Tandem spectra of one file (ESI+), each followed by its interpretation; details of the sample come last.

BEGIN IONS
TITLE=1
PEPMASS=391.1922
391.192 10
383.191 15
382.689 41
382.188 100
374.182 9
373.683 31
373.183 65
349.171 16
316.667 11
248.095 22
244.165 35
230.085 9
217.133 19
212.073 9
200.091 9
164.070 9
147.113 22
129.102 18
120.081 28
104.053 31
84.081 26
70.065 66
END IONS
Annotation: Neutral losses: H2O to 373.183. Low-mass fragments fit 147.113 C6H15N2O2+, 84.081 C5H10N+, 70.065 C4H8N+. Possible markers: 84.081 (lysine or pipecolate immonium), 70.065 (proline immonium). Elutes at 228 s.

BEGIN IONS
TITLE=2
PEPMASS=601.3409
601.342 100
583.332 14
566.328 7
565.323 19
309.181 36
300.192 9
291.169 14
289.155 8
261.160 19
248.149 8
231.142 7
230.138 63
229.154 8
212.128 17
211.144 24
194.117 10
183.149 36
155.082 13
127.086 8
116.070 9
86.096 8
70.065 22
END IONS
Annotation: Neutral losses: H2O to 583.332, 2 H2O to 565.323. Low-mass fragments fit 155.082 C7H11N2O2+, 127.086 C6H11N2O+, 116.070 C5H10NO2+, 86.096 C5H12N+, 70.065 C4H8N+. Possible markers: 70.065 (proline immonium). Ranked ion formulas (unconfirmed): C28H49N4O10+ (97% of fragment height). Elutes at 292 s.

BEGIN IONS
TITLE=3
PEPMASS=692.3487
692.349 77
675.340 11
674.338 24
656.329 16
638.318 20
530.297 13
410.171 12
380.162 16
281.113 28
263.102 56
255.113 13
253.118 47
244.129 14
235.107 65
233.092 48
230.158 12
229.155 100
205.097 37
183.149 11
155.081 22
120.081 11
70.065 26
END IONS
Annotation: Neutral losses: 2 H2O to 656.329, 3 H2O to 638.318, C6H10O5 to 530.297. Low-mass fragments fit 70.065 C4H8N+. Possible markers: 70.065 (proline immonium). Elutes at 326 s.

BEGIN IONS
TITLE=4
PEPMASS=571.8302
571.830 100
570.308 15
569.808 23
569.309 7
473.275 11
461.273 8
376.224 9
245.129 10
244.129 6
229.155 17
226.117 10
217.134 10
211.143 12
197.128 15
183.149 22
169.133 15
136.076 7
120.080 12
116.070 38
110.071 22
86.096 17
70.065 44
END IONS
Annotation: Low-mass fragments fit 136.076 C8H10NO+, 116.070 C5H10NO2+, 110.071 C5H8N3+, 86.096 C5H12N+, 70.065 C4H8N+. Possible markers: 136.076 (tyrosine immonium), 110.071 (histidine immonium), 86.096 (leucine or isoleucine immonium). Elutes at 361 s.

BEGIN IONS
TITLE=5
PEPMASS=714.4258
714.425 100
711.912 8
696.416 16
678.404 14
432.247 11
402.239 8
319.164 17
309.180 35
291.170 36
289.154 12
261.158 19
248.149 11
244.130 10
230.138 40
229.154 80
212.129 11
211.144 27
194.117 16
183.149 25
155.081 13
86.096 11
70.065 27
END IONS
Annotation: Neutral losses: H2O to 696.416. Low-mass fragments fit 86.096 C5H12N+, 70.065 C4H8N+. Possible markers: 70.065 (proline immonium). Ranked ion formulas (unconfirmed): C46H56N3O4+ (89% of fragment height). Elutes at 363 s.

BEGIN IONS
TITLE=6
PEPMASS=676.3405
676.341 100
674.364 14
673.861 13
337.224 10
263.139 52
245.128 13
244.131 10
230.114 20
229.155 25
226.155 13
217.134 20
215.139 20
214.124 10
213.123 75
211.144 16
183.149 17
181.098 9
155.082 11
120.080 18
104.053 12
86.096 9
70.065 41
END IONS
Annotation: Low-mass fragments fit 155.082 C7H11N2O2+, 86.096 C5H12N+, 70.065 C4H8N+. Possible markers: 70.065 (proline immonium). Elutes at 391 s.

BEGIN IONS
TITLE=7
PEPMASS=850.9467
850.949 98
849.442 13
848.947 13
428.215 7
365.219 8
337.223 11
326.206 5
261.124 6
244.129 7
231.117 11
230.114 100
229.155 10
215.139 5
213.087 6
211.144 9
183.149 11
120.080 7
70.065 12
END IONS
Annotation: Low-mass fragments fit 70.065 C4H8N+. Elutes at 414 s.

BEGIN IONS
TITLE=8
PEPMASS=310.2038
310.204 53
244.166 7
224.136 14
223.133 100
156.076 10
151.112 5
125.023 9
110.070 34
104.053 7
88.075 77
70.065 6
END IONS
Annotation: Low-mass fragments fit 110.070 C5H8N3+, 88.075 C4H10NO+, 70.065 C4H8N+. Possible markers: 110.070 (histidine immonium). Elutes at 422 s.

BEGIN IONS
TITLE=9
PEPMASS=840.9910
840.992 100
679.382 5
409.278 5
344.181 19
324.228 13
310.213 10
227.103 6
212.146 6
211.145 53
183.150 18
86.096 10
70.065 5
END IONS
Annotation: Low-mass fragments fit 86.096 C5H12N+, 70.065 C4H8N+. Possible markers: 86.096 (leucine or isoleucine immonium). Elutes at 524 s.

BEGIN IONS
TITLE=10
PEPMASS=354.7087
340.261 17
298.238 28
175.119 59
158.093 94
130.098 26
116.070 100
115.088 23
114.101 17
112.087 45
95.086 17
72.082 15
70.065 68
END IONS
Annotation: Low-mass fragments fit 116.070 C5H10NO2+, 112.087 C5H10N3+, 95.086 C7H11+, 70.065 C4H8N+. Possible markers: 70.065 (proline immonium). Elutes at 537 s.

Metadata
Species: Burkholderia
Acquired on: impact
This injection: time: 24 h; medium: LB; extract: solid-phase extraction; strain: Burkholderia multivorans CF-2
Study: Burkholderia trimethoprim LB
